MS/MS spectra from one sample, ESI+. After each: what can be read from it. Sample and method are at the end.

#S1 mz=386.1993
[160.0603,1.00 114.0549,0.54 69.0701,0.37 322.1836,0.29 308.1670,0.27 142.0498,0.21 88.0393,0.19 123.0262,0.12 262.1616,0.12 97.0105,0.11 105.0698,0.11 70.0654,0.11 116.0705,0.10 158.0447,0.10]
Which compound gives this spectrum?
Ion formula probably C19H32NO5S+. Confidence 0.81. RT = 265 s.
Peak formulas, by exact mass: 69.0701 = C5H9+ | 70.0654 = C4H8N+ | 88.0393 = C3H6NO2+ | 97.0105 = C5H5S+ | 105.0698 = C8H9+ | 114.0549 = C5H8NO2+ | 116.0705 = C5H10NO2+ | 123.0262 = C7H7S+ | 142.0498 = C6H8NO3+ | 158.0447 = C6H8NO4+ | 160.0603 = C6H10NO4+ | 262.1616 = C16H24NS+ | 308.1670 = C17H26NO2S+ | 322.1836 = C18H28NO2S+

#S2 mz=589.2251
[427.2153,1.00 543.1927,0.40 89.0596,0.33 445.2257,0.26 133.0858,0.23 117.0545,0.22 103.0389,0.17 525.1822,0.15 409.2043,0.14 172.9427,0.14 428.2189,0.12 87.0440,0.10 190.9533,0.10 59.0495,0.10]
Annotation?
Fragments with one fitting formula: 117.0545 C5H9O3+, 103.0389 C4H7O3+, 89.0596 C4H9O2+, 87.0440 C4H7O2+, 59.0495 C3H7O+. Often a marker: 89.0596 (polyethylene glycol unit); isomers are possible. No formula scored well. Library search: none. RT = 263 s

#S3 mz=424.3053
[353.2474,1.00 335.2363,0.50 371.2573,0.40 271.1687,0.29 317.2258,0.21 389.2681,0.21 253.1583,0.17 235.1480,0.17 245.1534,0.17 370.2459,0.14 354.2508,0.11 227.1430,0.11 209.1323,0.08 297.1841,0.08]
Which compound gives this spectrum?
Tentatively 7-Ketodeoxycholic acid, CC(CCC(=O)O)C1CCC2C3C(=O)CC4CC(O)CCC4(C)C3CC(O)C12C (C24H38O5, [M+NH4]+). Class: Steroids and steroid derivatives. Confidence 0.66. RT = 275 s.
Possible structures for C24H38O5 [M+NH4]+ (probability): 7-Ketodeoxycholic acid, CC(CCC(=O)O)C1CCC2C3C(=O)CC4CC(O)CCC4(C)C3CC(O)C12C 66% | something else 34%
Peak formulas, by exact mass: 209.1323 = C16H17+ | 227.1430 = C16H19O+ | 335.2363 = C24H31O+ | 353.2474 = C24H33O2+ | 371.2573 = C24H35O3+ | 389.2681 = C24H37O4+

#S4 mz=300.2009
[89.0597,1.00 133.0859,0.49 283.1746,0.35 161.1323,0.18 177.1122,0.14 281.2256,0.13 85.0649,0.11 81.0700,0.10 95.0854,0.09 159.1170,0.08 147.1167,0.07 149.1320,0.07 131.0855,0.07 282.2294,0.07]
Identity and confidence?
Ion formula probably C12H30NO7+. Confidence 0.74. RT = 272 s.
Possible structures for C12H26O7 [M+NH4]+ (probability): Hexaethylene glycol, OCCOCCOCCOCCOCCOCCO 30% | something else 70%
Peak formulas, by exact mass: 81.0700 = C6H9+ | 85.0649 = C5H9O+ | 89.0597 = C4H9O2+ | 95.0854 = C7H11+ | 131.0855 = C10H11+ | 147.1167 = C11H15+ | 149.1320 = C11H17+ | 283.1746 = C12H27O7+

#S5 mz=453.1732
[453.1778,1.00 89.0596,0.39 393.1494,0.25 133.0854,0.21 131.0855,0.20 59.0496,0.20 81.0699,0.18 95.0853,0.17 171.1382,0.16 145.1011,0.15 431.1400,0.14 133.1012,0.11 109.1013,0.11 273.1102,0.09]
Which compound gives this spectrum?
Mass differences fit C6H12O6 to 273.1102. Fragments with one fitting formula: 171.1382 C10H19O2+, 145.1011 C11H13+, 131.0855 C10H11+, 109.1013 C8H13+, 95.0853 C7H11+, 89.0596 C4H9O2+, 81.0699 C6H9+, 59.0496 C3H7O+. Often a marker: 89.0596 (polyethylene glycol unit); isomers are possible. No formula scored well. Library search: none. RT = 271 s

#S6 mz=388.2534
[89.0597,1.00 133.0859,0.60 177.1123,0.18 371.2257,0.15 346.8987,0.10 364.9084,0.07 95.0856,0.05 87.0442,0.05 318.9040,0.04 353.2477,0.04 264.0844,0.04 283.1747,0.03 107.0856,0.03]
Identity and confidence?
Likely Octaethylene glycol, OCCOCCOCCOCCOCCOCCOCCOCCO (C16H34O9, [M+NH4]+). Confidence 0.87. RT = 280 s.
Possible structures for C16H34O9 [M+NH4]+ (probability): Octaethylene glycol, OCCOCCOCCOCCOCCOCCOCCOCCO 87% | something else 13%
Peak formulas, by exact mass: 87.0442 = C4H7O2+ | 89.0597 = C4H9O2+ (piece *CCOCCO) | 95.0856 = C7H11+ | 177.1123 = C8H17O4+ (piece *CCOCCOCCOCCO) | 371.2257 = C16H35O9+

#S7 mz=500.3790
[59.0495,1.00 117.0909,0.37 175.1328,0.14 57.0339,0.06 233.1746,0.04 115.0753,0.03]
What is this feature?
Likely PPG (8), CC(O)COC(C)COC(C)COC(C)COC(C)COC(C)COC(C)COC(C)CO (C24H50O9, [M+NH4]+). Class: Organooxygen compounds. Confidence 0.72. RT = 271 s.
Possible structures for C24H50O9 [M+NH4]+ (probability): PPG (8), CC(O)COC(C)COC(C)COC(C)COC(C)COC(C)COC(C)COC(C)CO 72% | CC(O)COC(C)COC(C)COC(C)COCC(C)OCC(C)OCC(C)OCC(C)O 6% | something else 22%
Peak formulas, by exact mass: 57.0339 = C3H5O+ | 59.0495 = C3H7O+ | 117.0909 = C6H13O2+ | 175.1328 = C9H19O3+ | 233.1746 = C12H25O4+

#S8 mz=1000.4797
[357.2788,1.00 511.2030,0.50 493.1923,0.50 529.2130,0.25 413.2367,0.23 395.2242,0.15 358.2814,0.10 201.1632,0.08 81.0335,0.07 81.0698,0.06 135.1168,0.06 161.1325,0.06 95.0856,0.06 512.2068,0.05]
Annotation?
Fragments with one fitting formula: 161.1325 C12H17+, 135.1168 C10H15+, 95.0856 C7H11+, 81.0698 C6H9+, 81.0335 C5H5O+. No formula scored well. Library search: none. RT = 277 s

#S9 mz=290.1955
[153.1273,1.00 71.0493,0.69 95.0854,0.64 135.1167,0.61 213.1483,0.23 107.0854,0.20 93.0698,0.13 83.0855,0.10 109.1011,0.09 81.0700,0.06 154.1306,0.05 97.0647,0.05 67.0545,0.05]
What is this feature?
Ion C14H28NO5+, likely [M+NH4]+ of C14H24O5; structure open. Confidence 0.83. RT = 270 s.
Peak formulas, by exact mass: 67.0545 = C5H7+ | 71.0493 = C4H7O+ | 81.0700 = C6H9+ | 83.0855 = C6H11+ | 93.0698 = C7H9+ | 95.0854 = C7H11+ | 97.0647 = C6H9O+ | 107.0854 = C8H11+ | 109.1011 = C8H13+ | 135.1167 = C10H15+ | 153.1273 = C10H17O+ | 213.1483 = C12H21O3+

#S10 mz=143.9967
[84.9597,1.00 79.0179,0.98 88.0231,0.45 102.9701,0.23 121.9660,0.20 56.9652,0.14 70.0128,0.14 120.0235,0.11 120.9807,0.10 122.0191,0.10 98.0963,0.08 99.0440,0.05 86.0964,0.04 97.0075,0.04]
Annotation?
Fragments with one fitting formula: 79.0179 C5H3O+. No formula scored well. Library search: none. RT = 280 s

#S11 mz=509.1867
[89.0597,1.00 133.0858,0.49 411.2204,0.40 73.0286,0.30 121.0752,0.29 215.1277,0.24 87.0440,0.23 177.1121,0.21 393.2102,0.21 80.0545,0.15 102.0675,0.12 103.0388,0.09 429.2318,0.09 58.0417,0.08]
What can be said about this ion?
Fragments with one fitting formula: 121.0752 C7H9N2+, 103.0388 C4H7O3+, 89.0597 C4H9O2+, 87.0440 C4H7O2+, 73.0286 C3H5O2+. Often a marker: 89.0597 (polyethylene glycol unit); isomers are possible. No formula scored well. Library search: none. RT = 262 s

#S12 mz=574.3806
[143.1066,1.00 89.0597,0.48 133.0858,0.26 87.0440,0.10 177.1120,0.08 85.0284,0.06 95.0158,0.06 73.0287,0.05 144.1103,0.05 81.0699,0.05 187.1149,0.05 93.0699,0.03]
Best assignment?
Tentatively CCCCCC(=O)OCCOCCOCCOCCOCCOCCOCCOCCOCCOCCO (C26H52O12, [M+NH4]+). Confidence 0.70. RT = 272 s.
Possible structures for C26H52O12 [M+NH4]+ (probability): CCCCCC(=O)OCCOCCOCCOCCOCCOCCOCCOCCOCCOCCO 70% | something else 30%
Peak formulas, by exact mass: 73.0287 = C3H5O2+ | 81.0699 = C6H9+ | 85.0284 = C4H5O2+ | 87.0440 = C4H7O2+ | 89.0597 = C4H9O2+ | 143.1066 = C8H15O2+ | 177.1120 = C8H17O4+

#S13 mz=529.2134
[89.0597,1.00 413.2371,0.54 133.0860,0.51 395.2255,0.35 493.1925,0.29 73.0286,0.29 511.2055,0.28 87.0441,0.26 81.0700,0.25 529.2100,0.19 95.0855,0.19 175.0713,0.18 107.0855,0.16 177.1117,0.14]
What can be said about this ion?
Mass differences fit 2 H2O to 493.1925. Candidate ion formulas, none certain: C21H37O15+, score 0.82. The first would be C21H36O15 as [M+H]+. Under C21H37O15+: assigned ions: 493.1925 C21H33O13+, 413.2371 C18H37O10+, 395.2255 C18H35O9+, 177.1117 C8H17O4+, 107.0855 C8H11+, 95.0855 C7H11+, 89.0597 C4H9O2+, 87.0441 C4H7O2+, 81.0700 C6H9+, 73.0286 C3H5O2+. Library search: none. RT = 277 s

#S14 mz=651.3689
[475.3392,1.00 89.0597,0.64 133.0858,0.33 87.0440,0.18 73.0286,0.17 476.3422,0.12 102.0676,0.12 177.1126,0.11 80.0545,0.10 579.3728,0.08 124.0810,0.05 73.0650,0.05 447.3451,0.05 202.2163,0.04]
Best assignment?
Ion C33H56NaO11+, likely [M+Na]+ of C33H56O11; structure open. Confidence 0.85. RT = 279 s.
Peak formulas, by exact mass: 73.0286 = C3H5O2+ | 73.0650 = C4H9O+ | 87.0440 = C4H7O2+ | 89.0597 = C4H9O2+ | 177.1126 = C8H17O4+ | 475.3392 = C27H48NaO5+

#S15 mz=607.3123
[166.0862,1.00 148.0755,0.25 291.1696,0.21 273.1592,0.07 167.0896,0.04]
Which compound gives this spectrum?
Ion formula probably C33H43N4O7+. Class: Tetrapyrroles and derivatives. Confidence 0.88. RT = 267 s.
Peak formulas, by exact mass: 148.0755 = C9H10NO+ | 166.0862 = C9H12NO2+ | 273.1592 = C16H21N2O2+ | 291.1696 = C16H23N2O3+

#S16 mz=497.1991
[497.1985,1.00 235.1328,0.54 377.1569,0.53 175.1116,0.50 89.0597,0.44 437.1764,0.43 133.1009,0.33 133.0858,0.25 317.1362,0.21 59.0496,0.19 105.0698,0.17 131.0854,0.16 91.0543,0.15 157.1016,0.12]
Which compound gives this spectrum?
Ion formula probably C22H34NaO11+. Confidence 0.56. RT = 270 s.
Peak formulas, by exact mass: 59.0496 = C3H7O+ | 89.0597 = C4H9O2+ | 91.0543 = C7H7+ | 105.0698 = C8H9+ | 131.0854 = C10H11+ | 157.1016 = C12H13+ | 175.1116 = C12H15O+ | 235.1328 = C14H19O3+ | 317.1362 = C16H22NaO5+ | 377.1569 = C18H26NaO7+ | 437.1764 = C20H30NaO9+ | 497.1985 = C22H34NaO11+ precursor

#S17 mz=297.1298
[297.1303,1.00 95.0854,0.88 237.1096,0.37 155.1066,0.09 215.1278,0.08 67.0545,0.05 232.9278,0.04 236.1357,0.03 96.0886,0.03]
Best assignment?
Ion C13H22NaO6+, likely [M+Na]+ of C13H22O6; structure open. Confidence 0.87. RT = 266 s.
Possible structures for C13H22O6 [M+Na]+ (probability): (3,5-diacetyloxy-2,4-dimethylpentyl) acetate, CC(=O)OCC(C)C(OC(C)=O)C(C)COC(C)=O 5% | 2,2-bis(acetyloxymethyl)pentyl acetate, CCCC(COC(C)=O)(COC(C)=O)COC(C)=O 5% | 4,7-diacetyloxyheptyl acetate, CC(=O)OCCCC(CCCOC(C)=O)OC(C)=O 4% | something else 86%
Peak formulas, by exact mass: 67.0545 = C5H7+ | 95.0854 = C7H11+ | 155.1066 = C9H15O2+ | 215.1278 = C11H19O4+ | 237.1096 = C11H18NaO4+ | 297.1303 = C13H22NaO6+ precursor

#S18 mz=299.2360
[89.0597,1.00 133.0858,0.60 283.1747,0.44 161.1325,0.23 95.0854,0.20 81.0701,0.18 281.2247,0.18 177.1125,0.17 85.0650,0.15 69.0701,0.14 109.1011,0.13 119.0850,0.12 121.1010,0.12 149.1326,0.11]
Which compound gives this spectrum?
Ion formula probably C21H31O+. Much of the strong signal is not assigned to this ion. RT = 274 s

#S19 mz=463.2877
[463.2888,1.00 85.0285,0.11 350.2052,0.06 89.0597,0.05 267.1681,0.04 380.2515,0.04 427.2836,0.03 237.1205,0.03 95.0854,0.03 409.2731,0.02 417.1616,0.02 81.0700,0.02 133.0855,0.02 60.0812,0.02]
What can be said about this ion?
Fragments with one fitting formula: 95.0854 C7H11+, 89.0597 C4H9O2+, 85.0285 C4H5O2+, 81.0700 C6H9+, 60.0812 C3H10N+. Often a marker: 89.0597 (polyethylene glycol unit), 85.0285 (the acylcarnitine marker); isomers are possible. No formula scored well. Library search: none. RT = 280 s

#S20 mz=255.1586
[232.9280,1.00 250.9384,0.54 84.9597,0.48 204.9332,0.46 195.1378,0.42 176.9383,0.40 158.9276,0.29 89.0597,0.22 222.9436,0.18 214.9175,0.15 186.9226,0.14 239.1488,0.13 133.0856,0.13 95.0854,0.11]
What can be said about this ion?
Composition C14H23O4+; not identified further. This scan alone may not settle the call. Much of the strong signal is not assigned to this ion. RT = 281 s

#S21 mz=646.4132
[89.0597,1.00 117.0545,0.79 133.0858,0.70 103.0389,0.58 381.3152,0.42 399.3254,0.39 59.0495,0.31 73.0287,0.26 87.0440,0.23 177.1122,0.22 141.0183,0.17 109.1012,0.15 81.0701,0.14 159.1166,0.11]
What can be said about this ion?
Ion formula probably C33H60NO11+. This ion alone may not settle the call. Confidence 0.77. RT = 281 s.
Peak formulas, by exact mass: 59.0495 = C3H7O+ | 73.0287 = C3H5O2+ | 81.0701 = C6H9+ | 87.0440 = C4H7O2+ | 89.0597 = C4H9O2+ | 103.0389 = C4H7O3+ | 109.1012 = C8H13+ | 117.0545 = C5H9O3+ | 141.0183 = C6H5O4+ | 159.1166 = C12H15+ | 177.1122 = C8H17O4+

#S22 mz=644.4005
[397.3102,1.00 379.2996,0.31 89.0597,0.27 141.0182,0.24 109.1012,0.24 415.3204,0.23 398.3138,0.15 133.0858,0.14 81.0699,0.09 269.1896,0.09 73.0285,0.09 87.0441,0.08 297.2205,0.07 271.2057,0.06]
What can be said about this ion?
Ion C33H58NO11+, likely [M+NH4]+ of C33H54O11; structure open. RT = 275 s

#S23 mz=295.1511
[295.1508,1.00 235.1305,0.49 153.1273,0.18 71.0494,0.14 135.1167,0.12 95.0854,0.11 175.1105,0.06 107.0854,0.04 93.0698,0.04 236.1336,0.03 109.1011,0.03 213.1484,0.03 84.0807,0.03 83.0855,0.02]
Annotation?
Ion C14H24NaO5+, likely [M+Na]+ of C14H24O5; structure open. This scan alone may not settle the call. Confidence 0.86. RT = 268 s.
Peak formulas, by exact mass: 71.0494 = C4H7O+ | 83.0855 = C6H11+ | 93.0698 = C7H9+ | 95.0854 = C7H11+ | 107.0854 = C8H11+ | 109.1011 = C8H13+ | 135.1167 = C10H15+ | 153.1273 = C10H17O+ | 213.1484 = C12H21O3+ | 235.1305 = C12H20NaO3+ | 295.1508 = C14H24NaO5+ precursor

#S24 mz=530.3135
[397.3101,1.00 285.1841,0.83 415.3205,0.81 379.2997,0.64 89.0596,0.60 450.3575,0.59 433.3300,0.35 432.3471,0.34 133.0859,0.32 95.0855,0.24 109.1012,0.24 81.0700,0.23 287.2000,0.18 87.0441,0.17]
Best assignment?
Ion formula probably C27H48NO7S+. Confidence 0.89. RT = 274 s.
Peak formulas, by exact mass: 81.0700 = C6H9+ | 87.0441 = C4H7O2+ | 95.0855 = C7H11+ | 109.1012 = C8H13+ | 285.1841 = C19H25O2+ | 287.2000 = C19H27O2+ | 432.3471 = C27H46NO3+ | 433.3300 = C27H45O4+ | 450.3575 = C27H48NO4+

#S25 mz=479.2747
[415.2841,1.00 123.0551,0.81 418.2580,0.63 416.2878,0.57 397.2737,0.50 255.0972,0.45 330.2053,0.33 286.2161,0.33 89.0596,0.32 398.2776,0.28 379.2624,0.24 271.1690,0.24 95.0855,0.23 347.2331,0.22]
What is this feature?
Ion formula probably C25H39N2O7+. Confidence 0.76. RT = 281 s.
Peak formulas, by exact mass: 95.0855 = C7H11+ | 123.0551 = C6H7N2O+ | 255.0972 = C11H15N2O5+ | 271.1690 = C18H23O2+ | 286.2161 = C19H28NO+ | 330.2053 = C20H28NO3+ | 347.2331 = C20H31N2O3+ | 418.2580 = C24H36NO5+

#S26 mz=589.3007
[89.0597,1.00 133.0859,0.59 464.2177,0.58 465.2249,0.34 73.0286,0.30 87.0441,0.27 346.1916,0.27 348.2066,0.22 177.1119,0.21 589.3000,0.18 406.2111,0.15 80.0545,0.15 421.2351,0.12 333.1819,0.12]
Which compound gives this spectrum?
Ion formula probably C33H41N4O6+. Confidence 0.88. RT = 275 s.
Possible structures for C33H40N4O6 [M+H]+ (probability): CC=C1C(=CC2=NC(=Cc3[nH]c(CC4NC(=O)C(CC)=C4C)c(C)c3CCC(=O)O)C(CCC(=O)O)=C2C)NC(=O)C1C (in silico) 10% | something else 90%
Peak formulas, by exact mass: 73.0286 = C3H5O2+ | 87.0441 = C4H7O2+ | 333.1819 = C18H25N2O4+ | 346.1916 = C22H24N3O+ | 348.2066 = C22H26N3O+ | 406.2111 = C24H28N3O3+ | 464.2177 = C26H30N3O5+ | 589.3000 = C33H41N4O6+ precursor

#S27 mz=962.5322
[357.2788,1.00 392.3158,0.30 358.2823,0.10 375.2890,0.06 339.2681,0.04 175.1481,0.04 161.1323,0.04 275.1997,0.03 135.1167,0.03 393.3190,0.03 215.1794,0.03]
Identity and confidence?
[2M+NH4]+ of C24H40O7S; a weak lead is CC(CCC(=O)O)C1CCC2C3CCC4CC(OS(=O)(=O)O)CCC4(C)C3CC(O)C12C or something close to it. This ion alone may not settle the call. Confidence 0.63. RT = 276 s.
Peak formulas, by exact mass: 175.1481 = C13H19+ | 339.2681 = C24H35O+ | 357.2788 = C24H37O2+ | 375.2890 = C24H39O3+ | 392.3158 = C24H42NO3+

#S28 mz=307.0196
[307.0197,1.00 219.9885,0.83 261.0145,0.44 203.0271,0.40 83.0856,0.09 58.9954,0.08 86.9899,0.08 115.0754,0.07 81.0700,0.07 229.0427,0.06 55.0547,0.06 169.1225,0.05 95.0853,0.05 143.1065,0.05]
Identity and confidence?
Tentatively O=C(O)C1CSC(c2csc(-c3ccccc3O)n2)=N1 (C13H10N2O3S2, [M+H]+). Class: Carboxylic acids and derivatives. Confidence 0.52. RT = 270 s.
Possible structures for C13H10N2O3S2 [M+H]+ (probability): O=C(O)C1CSC(c2csc(-c3ccccc3O)n2)=N1 52% | C=COc1ccc2nc(C3=NC(C(=O)O)CS3)sc2c1 6% | O=C(O)C1CSC(C=Cc2nc3ccc(O)cc3s2)=N1 3% | something else 39%
Peak formulas, by exact mass: 58.9954 = C2H3S+ | 86.9899 = C3H3OS+ | 203.0271 = C10H7N2OS+ | 219.9885 = C10H6NOS2+ | 229.0427 = C12H9N2OS+ | 261.0145 = C12H9N2OS2+ | 307.0197 = C13H11N2O3S2+ precursor

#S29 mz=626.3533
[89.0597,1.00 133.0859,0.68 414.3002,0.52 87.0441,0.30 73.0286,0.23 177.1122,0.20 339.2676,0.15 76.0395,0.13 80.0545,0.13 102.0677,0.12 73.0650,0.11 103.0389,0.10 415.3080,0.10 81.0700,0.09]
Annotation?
[M+H]+ of C32H51NO11; a weak lead is Glycochenodeoxycholic acid 3-glucuronide, CC(CCC(=O)NCC(=O)O)C1CCC2C3C(O)CC4CC(OC5OC(C(=O)O)C(O)C(O)C5O)CCC4(C)C3CCC12C or something close to it. Confidence 0.50. RT = 280 s.
Possible structures for C32H51NO11 [M+H]+ (probability): Glycochenodeoxycholic acid 3-glucuronide, CC(CCC(=O)NCC(=O)O)C1CCC2C3C(O)CC4CC(OC5OC(C(=O)O)C(O)C(O)C5O)CCC4(C)C3CCC12C 13% | something else 87%
Peak formulas, by exact mass: 73.0286 = C3H5O2+ | 73.0650 = C4H9O+ | 76.0395 = C2H6NO2+ | 81.0700 = C6H9+ | 87.0441 = C4H7O2+ | 89.0597 = C4H9O2+ | 103.0389 = C4H7O3+ | 177.1122 = C8H17O4+ | 339.2676 = C24H35O+ | 414.3002 = C26H40NO3+

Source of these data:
Organism or sample type: Homo sapiens
Acquired on: Q Exactive
Study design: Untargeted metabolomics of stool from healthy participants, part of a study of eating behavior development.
Sample: material: stool; clinical group: healthy; method: C18 RP-UHPLC, Q Exactive, positive mode; extract: ethanol-water (9:1)
Study: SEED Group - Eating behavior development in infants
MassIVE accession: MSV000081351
